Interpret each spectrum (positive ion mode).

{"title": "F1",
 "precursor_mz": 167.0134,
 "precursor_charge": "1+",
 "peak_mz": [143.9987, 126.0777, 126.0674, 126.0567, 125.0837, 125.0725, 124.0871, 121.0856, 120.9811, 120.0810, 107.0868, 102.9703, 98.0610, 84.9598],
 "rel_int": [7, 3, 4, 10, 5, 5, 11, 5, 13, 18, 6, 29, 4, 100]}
Reads as calcium adduct ion (CaC5H7N2O2+). This scan alone may not settle the call. (p = 0.85). tR 3.8 min.

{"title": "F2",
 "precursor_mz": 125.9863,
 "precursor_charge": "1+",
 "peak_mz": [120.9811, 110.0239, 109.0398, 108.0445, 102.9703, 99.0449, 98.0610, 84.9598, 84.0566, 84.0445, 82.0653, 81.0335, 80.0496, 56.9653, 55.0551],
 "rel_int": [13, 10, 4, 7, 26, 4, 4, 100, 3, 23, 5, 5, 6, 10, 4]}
Reads as calcium adduct ion (CaC3H4NO2+). (p = 0.65). tR 3.8 min.

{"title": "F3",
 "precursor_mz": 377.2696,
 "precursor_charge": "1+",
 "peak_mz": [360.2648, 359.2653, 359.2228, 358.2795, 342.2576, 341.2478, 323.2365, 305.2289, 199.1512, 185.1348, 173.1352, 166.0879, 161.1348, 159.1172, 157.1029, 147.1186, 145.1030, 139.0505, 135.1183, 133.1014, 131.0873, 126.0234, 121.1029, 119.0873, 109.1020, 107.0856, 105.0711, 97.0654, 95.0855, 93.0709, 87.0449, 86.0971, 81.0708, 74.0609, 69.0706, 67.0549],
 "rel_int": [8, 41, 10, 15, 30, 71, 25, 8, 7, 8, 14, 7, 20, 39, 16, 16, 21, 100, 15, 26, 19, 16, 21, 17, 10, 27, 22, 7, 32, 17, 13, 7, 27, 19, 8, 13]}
Ion formula probably C23H37O4+. tR 3.8 min.

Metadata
Species: Mus musculus
Instrument: Q-Exactive
Preparation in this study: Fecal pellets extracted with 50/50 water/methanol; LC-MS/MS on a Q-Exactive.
Time: collection 10
Medium: high-fat diet
Extract: 50/50 water/methanol
Genotype: LDLR knockout
Latitude and longitude as deposited: 32.84 N, 117.26 W
Treatment: room air control
Dose: 8 weeks
Setting: On counter
Cage: 3
Material: feces
Study: Mouse Fecal Metabolites
Tags: Mouse, Fecal, Feces
MassIVE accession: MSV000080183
